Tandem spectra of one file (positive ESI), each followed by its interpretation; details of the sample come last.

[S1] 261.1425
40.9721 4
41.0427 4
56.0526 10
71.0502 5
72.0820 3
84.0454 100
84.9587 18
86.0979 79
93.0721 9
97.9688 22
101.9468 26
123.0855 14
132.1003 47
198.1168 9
Likely gamma-Glutamylleucine, CC(C)CC(NC(=O)CCC(N)C(=O)O)C(=O)O or a close isomer (C11H20N2O5, [M+H]+). Likely class: Carboxylic acids and derivatives. A better scan would help confirm this. (p = 0.76). RT 2.2 min.
Peak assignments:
m/z 71.0502 C4H7O+ (loss of C7H14N2O4)
m/z 84.0454 C4H6NO+ (loss of C7H15NO4)
m/z 86.0979 C5H12N+ (loss of C6H9NO5)
Candidates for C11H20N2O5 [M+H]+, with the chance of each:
gamma-Glutamylleucine, CC(C)CC(NC(=O)CCC(N)C(=O)O)C(=O)O (39%)
gamma-Glu-Ile, CCC(C)C(NC(=O)CCC(N)C(=O)O)C(=O)O (4%)
CC(C)CC(NC(CCC(N)=O)C(=O)O)C(=O)O (3%)
other (54%)

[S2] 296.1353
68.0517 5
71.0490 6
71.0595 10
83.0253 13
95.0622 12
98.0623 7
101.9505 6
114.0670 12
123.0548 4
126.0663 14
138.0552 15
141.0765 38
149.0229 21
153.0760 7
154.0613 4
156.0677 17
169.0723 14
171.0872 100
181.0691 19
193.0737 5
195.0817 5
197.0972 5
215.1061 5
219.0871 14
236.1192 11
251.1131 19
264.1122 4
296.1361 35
Ion C12H18N5O4+, likely [M+H]+ of C12H17N5O4; structure open. (p = 0.84). RT 2.3 min.
Peak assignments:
m/z 71.0490 C4H7O+
m/z 71.0595 C3H7N2+
m/z 83.0253 C3H3N2O+
m/z 95.0622 C5H7N2+
m/z 114.0670 C4H8N3O+ (loss of C8H10N2O3)
m/z 123.0548 C6H7N2O+ (loss of C6H11N3O3)
m/z 126.0663 C5H8N3O+ (loss of C7H10N2O3)
m/z 138.0552 C7H8NO2+ (loss of C5H10N4O2)
m/z 141.0765 C5H9N4O+ (loss of C7H9NO3)
m/z 149.0229 C8H5O3+ (loss of C4H13N5O)
m/z 153.0760 C6H9N4O+ (loss of C6H9NO3)
m/z 169.0723 C6H9N4O2+ (loss of C6H9NO2)
m/z 171.0872 C6H11N4O2+ (loss of C6H7NO2)
m/z 219.0871 C10H11N4O2+ (loss of C2H7NO2)
m/z 251.1131 C11H15N4O3+ (loss of CH3NO)
m/z 264.1122 C11H14N5O3+ (loss of CH4O)
m/z 296.1361 precursor

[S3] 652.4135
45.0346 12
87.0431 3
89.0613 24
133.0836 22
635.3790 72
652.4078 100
Tentative composition C28H62NO15+. RT 2.7 min.

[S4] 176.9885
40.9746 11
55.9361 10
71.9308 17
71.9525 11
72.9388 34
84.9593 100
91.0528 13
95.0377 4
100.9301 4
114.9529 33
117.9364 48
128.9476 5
Reads as inorganic or metal-containing ion. (p = 0.80). RT 1.0 min.

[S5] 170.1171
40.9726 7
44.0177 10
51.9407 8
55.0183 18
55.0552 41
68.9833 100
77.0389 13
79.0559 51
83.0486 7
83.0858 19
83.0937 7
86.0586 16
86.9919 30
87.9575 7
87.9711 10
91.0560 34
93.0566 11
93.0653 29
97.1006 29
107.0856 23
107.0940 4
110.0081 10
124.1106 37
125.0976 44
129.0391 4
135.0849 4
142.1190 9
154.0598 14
Ion C9H16NO2+, likely [M+H]+ of C9H15NO2; structure open. (p = 0.79). RT 2.6 min.
Peak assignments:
m/z 55.0183 C3H3O+ (loss of C6H13NO)
m/z 55.0552 C4H7+ (loss of C5H9NO2)
m/z 77.0389 C6H5+ (loss of C3H11NO2)
m/z 79.0559 C6H7+ (loss of C3H9NO2)
m/z 83.0486 C5H7O+ (loss of C4H9NO)
m/z 83.0858 C6H11+ (loss of C3H5NO2)
m/z 91.0560 C7H7+ (loss of C2H9NO2)
m/z 97.1006 C7H13+ (loss of C2H3NO2)
m/z 107.0856 C8H11+ (loss of CH5NO2)
m/z 125.0976 C8H13O+ (loss of CH3NO)

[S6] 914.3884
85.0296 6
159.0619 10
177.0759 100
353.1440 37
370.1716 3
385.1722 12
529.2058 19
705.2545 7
Tentative composition C39H64NO23+. (p = 0.69). RT 2.4 min.
Peak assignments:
m/z 85.0296 C4H5O2+
m/z 177.0759 C7H13O5+
m/z 353.1440 C14H25O10+
m/z 385.1722 C15H29O11+

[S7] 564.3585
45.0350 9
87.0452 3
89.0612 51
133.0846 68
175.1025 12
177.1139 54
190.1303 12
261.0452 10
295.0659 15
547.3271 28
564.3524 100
Small ions: 89.0612 C4H9O2+, 45.0350 C2H5O+. Often a marker: 89.0612 (polyethylene glycol unit); isomers are possible. No confident formula. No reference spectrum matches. RT 2.4 min.

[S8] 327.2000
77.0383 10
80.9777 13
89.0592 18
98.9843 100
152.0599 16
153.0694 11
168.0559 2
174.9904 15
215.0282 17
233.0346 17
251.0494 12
Tentative composition C14H31O8+. This spectrum alone may not be enough to confirm it. Much of the strong signal is not assigned to this ion. RT 2.3 min.

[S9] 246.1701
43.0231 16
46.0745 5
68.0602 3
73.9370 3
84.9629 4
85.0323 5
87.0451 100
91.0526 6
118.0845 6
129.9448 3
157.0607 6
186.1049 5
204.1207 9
Small ions: 87.0451 C4H7O2+. Candidate ion formulas, none certain: C12H24NO4+ 0.10. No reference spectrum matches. RT 2.3 min.

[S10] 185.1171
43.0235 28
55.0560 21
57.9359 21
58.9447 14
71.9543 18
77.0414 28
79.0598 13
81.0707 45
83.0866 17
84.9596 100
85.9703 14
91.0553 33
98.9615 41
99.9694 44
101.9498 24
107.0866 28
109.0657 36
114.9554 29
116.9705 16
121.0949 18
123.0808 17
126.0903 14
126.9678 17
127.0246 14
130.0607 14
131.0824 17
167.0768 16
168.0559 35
Tentative composition C10H17O3+. Much of the strong signal is not assigned to this ion. RT 2.3 min.

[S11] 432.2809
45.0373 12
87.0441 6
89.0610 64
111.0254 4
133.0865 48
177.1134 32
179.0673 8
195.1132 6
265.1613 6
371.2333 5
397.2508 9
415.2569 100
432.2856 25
Likely Nonaethylene glycol, OCCOCCOCCOCCOCCOCCOCCOCCOCCO (C18H38O10, [M+NH4]+). (p = 0.84). RT 2.4 min.
Peak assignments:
m/z 87.0441 C4H7O2+
m/z 89.0610 C4H9O2+ (*CCOCCO)
m/z 133.0865 C6H13O3+ (*CCOCCOCCO)
m/z 177.1134 C8H17O4+ (*CCOCCOCCOCCO)
m/z 415.2569 C18H39O10+ (loss of NH3)
m/z 432.2856 precursor
Candidates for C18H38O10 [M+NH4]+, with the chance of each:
Nonaethylene glycol, OCCOCCOCCOCCOCCOCCOCCOCCOCCO (84%)
other (16%)

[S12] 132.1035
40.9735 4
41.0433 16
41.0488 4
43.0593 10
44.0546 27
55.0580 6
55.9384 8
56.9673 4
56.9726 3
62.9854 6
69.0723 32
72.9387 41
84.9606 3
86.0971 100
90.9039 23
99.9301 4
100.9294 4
Mass differences fit CH2O2 to 86.0971. Small ions: 86.0971 C5H12N+. Often a marker: 86.0971 (leucine or isoleucine immonium); isomers are possible. No confident formula. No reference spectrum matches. RT 1.1 min.

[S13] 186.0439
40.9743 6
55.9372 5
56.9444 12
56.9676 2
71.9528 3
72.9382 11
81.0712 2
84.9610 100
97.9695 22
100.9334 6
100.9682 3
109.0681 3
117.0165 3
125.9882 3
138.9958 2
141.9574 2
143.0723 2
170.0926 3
Reads as inorganic or metal-containing ion. (p = 0.80). RT 2.4 min.

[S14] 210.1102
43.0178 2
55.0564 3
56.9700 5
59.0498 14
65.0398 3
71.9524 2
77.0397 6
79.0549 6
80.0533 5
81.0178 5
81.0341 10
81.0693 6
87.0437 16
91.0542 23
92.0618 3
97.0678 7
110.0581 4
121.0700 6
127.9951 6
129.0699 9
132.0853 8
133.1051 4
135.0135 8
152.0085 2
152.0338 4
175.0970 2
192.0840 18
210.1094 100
Ion C9H17NNaO3+, likely [M+Na]+ of C9H17NO3; structure open. Another ion of the same compound would help confirm this. (p = 0.87). RT 2.8 min.
Peak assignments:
m/z 43.0178 C2H3O+ (loss of C7H14NNaO2)
m/z 59.0498 C3H7O+ (loss of C6H10NNaO2)
m/z 65.0398 C5H5+ (loss of C4H12NNaO3)
m/z 77.0397 C6H5+ (loss of C3H12NNaO3)
m/z 79.0549 C6H7+ (loss of C3H10NNaO3)
m/z 81.0341 C5H5O+ (loss of C4H12NNaO2)
m/z 81.0693 C6H9+ (loss of C3H8NNaO3)
m/z 87.0437 C4H7O2+ (loss of C5H10NNaO)
m/z 91.0542 C7H7+ (loss of C2H10NNaO3)
m/z 110.0581 C4H9NNaO+ (loss of C5H8O2)
m/z 152.0338 C5H7NNaO3+ (loss of C4H10)
m/z 210.1094 precursor

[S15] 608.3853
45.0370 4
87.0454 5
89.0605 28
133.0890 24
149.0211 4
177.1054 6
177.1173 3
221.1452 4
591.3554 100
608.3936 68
Mass differences fit NH3 to 591.3554. Small ions: 89.0605 C4H9O2+, 87.0454 C4H7O2+. Often a marker: 89.0605 (polyethylene glycol unit); isomers are possible. No confident formula. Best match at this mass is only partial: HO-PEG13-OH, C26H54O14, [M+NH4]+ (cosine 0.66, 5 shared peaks). RT 2.6 min.

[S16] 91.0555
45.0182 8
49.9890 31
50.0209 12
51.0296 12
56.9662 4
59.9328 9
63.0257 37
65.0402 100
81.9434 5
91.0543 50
Tentative composition C7H7+. (p = 0.72). RT 2.2 min.
Peak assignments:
m/z 65.0402 C5H5+ (loss of C2H2)
m/z 91.0543 precursor

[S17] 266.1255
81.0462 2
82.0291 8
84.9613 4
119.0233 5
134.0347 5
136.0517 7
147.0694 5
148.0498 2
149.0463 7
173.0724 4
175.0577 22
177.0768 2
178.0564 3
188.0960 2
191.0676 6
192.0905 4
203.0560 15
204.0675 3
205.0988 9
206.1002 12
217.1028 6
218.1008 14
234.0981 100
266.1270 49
Ion C11H16N5O3+, likely [M+H]+ of C11H15N5O3; structure open. (p = 0.82). RT 2.2 min.
Peak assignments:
m/z 82.0291 C4H4NO+ (loss of C7H12N4O2)
m/z 134.0347 C6H4N3O+ (loss of C5H12N2O2)
m/z 136.0517 C6H6N3O+ (loss of C5H10N2O2)
m/z 149.0463 C6H5N4O+ (loss of C5H11NO2)
m/z 173.0724 C10H9N2O+ (loss of CH7N3O2)
m/z 203.0560 C9H7N4O2+ (loss of C2H9NO)
m/z 234.0981 C10H12N5O2+ (loss of CH4O)
m/z 266.1270 precursor

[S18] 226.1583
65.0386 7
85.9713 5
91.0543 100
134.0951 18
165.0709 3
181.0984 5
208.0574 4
Candidate ion formulas, none certain: C16H20N+ 0.40. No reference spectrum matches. RT 2.6 min.

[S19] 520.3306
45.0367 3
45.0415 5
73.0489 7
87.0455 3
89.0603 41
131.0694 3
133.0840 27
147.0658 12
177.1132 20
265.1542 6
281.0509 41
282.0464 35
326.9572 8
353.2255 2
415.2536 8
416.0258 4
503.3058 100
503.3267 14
[M+NH4]+ of C22H46O12; best candidate, uncertain: undecaethylene glycol, OCCOCCOCCOCCOCCOCCOCCOCCOCCOCCOCCO. (p = 0.64). RT 2.5 min.
Peak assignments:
m/z 89.0603 C4H9O2+
m/z 147.0658 C6H11O4+
m/z 177.1132 C8H17O4+
m/z 415.2536 C18H39O10+ (loss of C4H11NO2)
m/z 503.3058 C22H47O12+ (loss of NH3)
Candidates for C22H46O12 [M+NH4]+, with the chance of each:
undecaethylene glycol, OCCOCCOCCOCCOCCOCCOCCOCCOCCOCCOCCO (64%)
other (36%)

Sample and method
Source given for the study: unidentified soil organisms
MS platform: TripleTOF 5600
Material: soil
Method: positive mode, TripleTOF 5600
Project: Nitrogen deposition soil samples
